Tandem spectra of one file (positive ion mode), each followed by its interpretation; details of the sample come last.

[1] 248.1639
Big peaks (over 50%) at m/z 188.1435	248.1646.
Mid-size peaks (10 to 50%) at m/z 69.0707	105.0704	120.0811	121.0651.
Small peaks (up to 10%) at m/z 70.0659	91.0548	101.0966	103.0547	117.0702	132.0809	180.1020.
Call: Fragments with one fitting formula: 132.0809 C9H10N+, 121.0651 C8H9O+, 120.0811 C8H10N+, 117.0702 C9H9+, 105.0704 C8H9+, 103.0547 C8H7+, 101.0966 C6H13O+, 91.0548 C7H7+. No confident formula. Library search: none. RT = 2.9 min

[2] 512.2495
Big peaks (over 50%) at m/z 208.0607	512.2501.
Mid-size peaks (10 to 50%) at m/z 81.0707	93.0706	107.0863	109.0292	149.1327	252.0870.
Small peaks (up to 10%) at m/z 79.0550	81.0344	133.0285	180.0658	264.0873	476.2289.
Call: Fragments with one fitting formula: 149.1327 C11H17+, 107.0863 C8H11+, 93.0706 C7H9+. No confident formula. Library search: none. RT = 3.0 min

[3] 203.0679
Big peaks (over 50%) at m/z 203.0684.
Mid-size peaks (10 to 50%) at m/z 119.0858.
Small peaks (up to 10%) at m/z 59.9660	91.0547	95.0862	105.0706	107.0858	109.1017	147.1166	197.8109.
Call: Fragments with one fitting formula: 119.0858 C9H11+, 107.0858 C8H11+, 105.0706 C8H9+, 95.0862 C7H11+, 91.0547 C7H7+. No confident formula. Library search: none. RT = 3.0 min

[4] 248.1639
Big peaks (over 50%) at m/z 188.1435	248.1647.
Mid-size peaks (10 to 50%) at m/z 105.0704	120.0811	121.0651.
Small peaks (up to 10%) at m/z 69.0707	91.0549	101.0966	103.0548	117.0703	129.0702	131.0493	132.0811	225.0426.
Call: Fragments with one fitting formula: 132.0811 C9H10N+, 129.0702 C10H9+, 121.0651 C8H9O+, 120.0811 C8H10N+, 105.0704 C8H9+, 103.0548 C8H7+, 101.0966 C6H13O+, 91.0549 C7H7+. No confident formula. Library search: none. RT = 3.0 min

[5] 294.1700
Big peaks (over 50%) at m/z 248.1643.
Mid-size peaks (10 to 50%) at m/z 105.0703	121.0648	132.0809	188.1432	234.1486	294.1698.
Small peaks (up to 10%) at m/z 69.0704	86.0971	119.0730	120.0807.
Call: Fragments with one fitting formula: 132.0809 C9H10N+, 121.0648 C8H9O+, 105.0703 C8H9+, 86.0971 C5H12N+. No confident formula. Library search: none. RT = 2.9 min

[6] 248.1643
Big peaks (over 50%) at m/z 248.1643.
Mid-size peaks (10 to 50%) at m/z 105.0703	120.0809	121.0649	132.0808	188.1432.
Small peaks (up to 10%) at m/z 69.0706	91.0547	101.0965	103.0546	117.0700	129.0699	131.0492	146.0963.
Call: Fragments with one fitting formula: 132.0808 C9H10N+, 131.0492 C9H7O+, 129.0699 C10H9+, 121.0649 C8H9O+, 120.0809 C8H10N+, 105.0703 C8H9+, 103.0546 C8H7+, 101.0965 C6H13O+, 91.0547 C7H7+. No confident formula. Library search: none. RT = 2.9 min

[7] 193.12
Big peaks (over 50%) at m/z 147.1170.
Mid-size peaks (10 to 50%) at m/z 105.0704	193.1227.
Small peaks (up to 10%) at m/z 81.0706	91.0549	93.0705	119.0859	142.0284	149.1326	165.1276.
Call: Fragments with one fitting formula: 119.0859 C9H11+. No confident formula. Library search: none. RT = 2.9 min

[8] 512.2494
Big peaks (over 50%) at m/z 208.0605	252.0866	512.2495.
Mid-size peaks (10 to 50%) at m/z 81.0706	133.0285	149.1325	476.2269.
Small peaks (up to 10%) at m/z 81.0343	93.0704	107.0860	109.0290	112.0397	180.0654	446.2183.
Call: Fragments with one fitting formula: 149.1325 C11H17+, 112.0397 C5H6NO2+, 109.0290 C6H5O2+, 107.0860 C8H11+, 93.0704 C7H9+. No confident formula. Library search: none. RT = 3.1 min

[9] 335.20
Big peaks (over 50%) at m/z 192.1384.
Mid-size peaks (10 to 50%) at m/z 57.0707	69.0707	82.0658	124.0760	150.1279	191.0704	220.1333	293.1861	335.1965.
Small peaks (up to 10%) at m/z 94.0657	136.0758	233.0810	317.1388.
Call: Fragments with one fitting formula: 150.1279 C10H16N+, 124.0760 C7H10NO+, 94.0657 C6H8N+. No confident formula. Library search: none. RT = 3.1 min

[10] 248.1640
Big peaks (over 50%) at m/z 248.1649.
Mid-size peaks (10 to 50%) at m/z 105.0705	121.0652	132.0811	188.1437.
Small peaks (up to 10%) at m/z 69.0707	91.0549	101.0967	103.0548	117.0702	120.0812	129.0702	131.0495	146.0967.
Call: Fragments with one fitting formula: 146.0967 C10H12N+, 132.0811 C9H10N+, 129.0702 C10H9+, 121.0652 C8H9O+, 120.0812 C8H10N+, 105.0705 C8H9+, 103.0548 C8H7+, 101.0967 C6H13O+. No confident formula. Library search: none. RT = 2.9 min

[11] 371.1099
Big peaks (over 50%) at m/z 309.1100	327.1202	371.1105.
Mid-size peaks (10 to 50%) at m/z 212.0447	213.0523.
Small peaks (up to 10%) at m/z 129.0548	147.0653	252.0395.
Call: Fragments with one fitting formula: 147.0653 C6H11O4+, 129.0548 C6H9O3+. No confident formula. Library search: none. RT = 2.8 min

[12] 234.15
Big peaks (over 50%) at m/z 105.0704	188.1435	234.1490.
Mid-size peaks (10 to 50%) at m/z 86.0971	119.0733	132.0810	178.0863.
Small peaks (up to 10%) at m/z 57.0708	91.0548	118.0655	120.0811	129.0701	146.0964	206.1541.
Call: Fragments with one fitting formula: 146.0964 C10H12N+, 132.0810 C9H10N+, 129.0701 C10H9+, 120.0811 C8H10N+, 118.0655 C8H8N+, 105.0704 C8H9+, 91.0548 C7H7+, 86.0971 C5H12N+. No confident formula. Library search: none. RT = 2.9 min

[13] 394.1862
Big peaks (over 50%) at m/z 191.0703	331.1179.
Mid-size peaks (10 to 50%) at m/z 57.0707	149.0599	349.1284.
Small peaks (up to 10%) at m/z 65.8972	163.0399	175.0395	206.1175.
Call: No confident formula. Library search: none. RT = 2.9 min

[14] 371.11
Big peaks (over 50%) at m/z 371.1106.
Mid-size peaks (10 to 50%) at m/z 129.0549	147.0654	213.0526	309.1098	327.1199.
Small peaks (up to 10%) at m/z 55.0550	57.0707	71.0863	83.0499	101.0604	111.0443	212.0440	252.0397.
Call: Fragments with one fitting formula: 147.0654 C6H11O4+, 129.0549 C6H9O3+, 111.0443 C6H7O2+, 101.0604 C5H9O2+. No confident formula. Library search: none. RT = 3.0 min

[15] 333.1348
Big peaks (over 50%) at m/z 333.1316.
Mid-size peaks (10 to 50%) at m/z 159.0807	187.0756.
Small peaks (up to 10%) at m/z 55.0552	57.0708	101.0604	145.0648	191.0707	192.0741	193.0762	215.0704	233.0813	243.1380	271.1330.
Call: Fragments with one fitting formula: 145.0648 C10H9O+, 101.0604 C5H9O2+. No confident formula. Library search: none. RT = 2.9 min

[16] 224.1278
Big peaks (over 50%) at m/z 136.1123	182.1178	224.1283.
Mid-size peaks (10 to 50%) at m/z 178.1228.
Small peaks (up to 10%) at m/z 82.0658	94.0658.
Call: Fragments with one fitting formula: 136.1123 C9H14N+, 94.0658 C6H8N+. No confident formula. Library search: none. RT = 2.9 min

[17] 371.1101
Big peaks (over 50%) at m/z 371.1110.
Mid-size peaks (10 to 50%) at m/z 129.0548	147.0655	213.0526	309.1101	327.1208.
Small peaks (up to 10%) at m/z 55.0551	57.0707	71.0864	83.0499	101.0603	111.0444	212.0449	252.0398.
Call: Fragments with one fitting formula: 147.0655 C6H11O4+, 129.0548 C6H9O3+, 111.0444 C6H7O2+, 101.0603 C5H9O2+. No confident formula. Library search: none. RT = 3.0 min

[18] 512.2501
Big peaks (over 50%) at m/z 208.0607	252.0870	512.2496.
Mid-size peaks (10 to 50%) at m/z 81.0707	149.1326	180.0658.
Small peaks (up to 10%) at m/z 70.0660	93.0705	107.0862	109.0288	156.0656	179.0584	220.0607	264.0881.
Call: Fragments with one fitting formula: 156.0656 C7H10NO3+, 149.1326 C11H17+, 109.0288 C6H5O2+, 107.0862 C8H11+, 93.0705 C7H9+. No confident formula. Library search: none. RT = 2.9 min

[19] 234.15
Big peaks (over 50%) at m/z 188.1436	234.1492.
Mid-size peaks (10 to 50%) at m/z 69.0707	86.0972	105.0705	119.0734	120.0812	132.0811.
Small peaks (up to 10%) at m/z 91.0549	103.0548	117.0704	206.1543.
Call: Fragments with one fitting formula: 132.0811 C9H10N+, 120.0812 C8H10N+, 105.0705 C8H9+. No confident formula. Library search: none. RT = 3.0 min

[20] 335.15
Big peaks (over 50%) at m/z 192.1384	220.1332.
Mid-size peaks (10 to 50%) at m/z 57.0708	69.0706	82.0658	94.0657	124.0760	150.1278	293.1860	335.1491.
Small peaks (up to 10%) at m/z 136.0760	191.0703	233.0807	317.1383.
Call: Fragments with one fitting formula: 150.1278 C10H16N+, 136.0760 C8H10NO+, 124.0760 C7H10NO+, 94.0657 C6H8N+, 82.0658 C5H8N+. No confident formula. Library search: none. RT = 3.1 min

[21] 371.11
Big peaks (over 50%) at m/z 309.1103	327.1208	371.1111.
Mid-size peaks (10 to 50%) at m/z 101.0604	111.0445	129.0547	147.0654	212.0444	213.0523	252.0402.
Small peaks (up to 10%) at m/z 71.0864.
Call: Fragments with one fitting formula: 147.0654 C6H11O4+, 129.0547 C6H9O3+, 111.0445 C6H7O2+, 101.0604 C5H9O2+. No confident formula. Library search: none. RT = 2.9 min

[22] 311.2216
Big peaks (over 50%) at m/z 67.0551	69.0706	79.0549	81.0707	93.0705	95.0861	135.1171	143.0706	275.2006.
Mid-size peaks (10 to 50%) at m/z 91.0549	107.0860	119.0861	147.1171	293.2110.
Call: Fragments with one fitting formula: 147.1171 C11H15+, 143.0706 C7H11O3+, 135.1171 C10H15+, 119.0861 C9H11+, 107.0860 C8H11+, 95.0861 C7H11+, 93.0705 C7H9+. No confident formula. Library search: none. RT = 3.1 min

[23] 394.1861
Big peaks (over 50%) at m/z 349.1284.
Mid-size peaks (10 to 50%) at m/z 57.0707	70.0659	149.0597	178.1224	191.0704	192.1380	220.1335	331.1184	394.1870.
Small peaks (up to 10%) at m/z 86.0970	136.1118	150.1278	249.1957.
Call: Fragments with one fitting formula: 86.0970 C5H12N+. No confident formula. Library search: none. RT = 3.0 min

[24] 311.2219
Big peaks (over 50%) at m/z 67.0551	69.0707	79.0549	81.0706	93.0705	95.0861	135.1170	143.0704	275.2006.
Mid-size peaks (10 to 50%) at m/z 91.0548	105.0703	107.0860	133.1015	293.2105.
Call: Fragments with one fitting formula: 143.0704 C7H11O3+, 135.1170 C10H15+, 133.1015 C10H13+, 107.0860 C8H11+, 105.0703 C8H9+, 95.0861 C7H11+, 93.0705 C7H9+, 91.0548 C7H7+. No confident formula. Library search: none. RT = 3.0 min

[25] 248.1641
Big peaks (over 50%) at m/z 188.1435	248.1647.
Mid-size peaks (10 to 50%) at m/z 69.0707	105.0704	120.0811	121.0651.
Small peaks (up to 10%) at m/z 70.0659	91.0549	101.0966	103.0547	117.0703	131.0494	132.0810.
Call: Fragments with one fitting formula: 132.0810 C9H10N+, 121.0651 C8H9O+, 120.0811 C8H10N+, 105.0704 C8H9+, 103.0547 C8H7+, 101.0966 C6H13O+, 91.0549 C7H7+. No confident formula. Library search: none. RT = 3.0 min

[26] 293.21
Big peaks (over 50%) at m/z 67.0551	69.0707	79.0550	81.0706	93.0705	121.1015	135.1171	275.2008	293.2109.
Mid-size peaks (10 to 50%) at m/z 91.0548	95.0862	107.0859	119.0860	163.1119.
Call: Fragments with one fitting formula: 163.1119 C11H15O+, 135.1171 C10H15+, 121.1015 C9H13+, 119.0860 C9H11+, 107.0859 C8H11+, 95.0862 C7H11+, 93.0705 C7H9+, 91.0548 C7H7+. No confident formula. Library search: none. RT = 3.1 min

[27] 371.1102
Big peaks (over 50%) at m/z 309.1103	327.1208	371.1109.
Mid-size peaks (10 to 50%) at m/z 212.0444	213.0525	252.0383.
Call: No confident formula. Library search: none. RT = 2.9 min

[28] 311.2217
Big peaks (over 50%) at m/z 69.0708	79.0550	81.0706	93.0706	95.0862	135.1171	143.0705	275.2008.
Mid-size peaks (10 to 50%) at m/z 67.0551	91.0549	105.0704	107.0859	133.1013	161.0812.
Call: Fragments with one fitting formula: 161.0812 C7H13O4+, 143.0705 C7H11O3+, 135.1171 C10H15+, 133.1013 C10H13+, 107.0859 C8H11+, 105.0704 C8H9+, 95.0862 C7H11+, 93.0706 C7H9+, 91.0549 C7H7+. No confident formula. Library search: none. RT = 2.9 min

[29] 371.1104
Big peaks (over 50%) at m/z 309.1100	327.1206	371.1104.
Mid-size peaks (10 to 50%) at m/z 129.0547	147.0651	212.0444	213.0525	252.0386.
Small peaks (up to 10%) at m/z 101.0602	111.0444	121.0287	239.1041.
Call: Fragments with one fitting formula: 129.0547 C6H9O3+, 111.0444 C6H7O2+, 101.0602 C5H9O2+. No confident formula. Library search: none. RT = 2.9 min

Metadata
Organism: Nigrospora oryzae
MS platform: Q Exactive Plus
Preparation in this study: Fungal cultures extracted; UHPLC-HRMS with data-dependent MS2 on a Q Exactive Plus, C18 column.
Method: UHPLC-HRMS ddMS2 C18 Q Exactive Plus
Title: environmental fungi dataset 01
Keywords: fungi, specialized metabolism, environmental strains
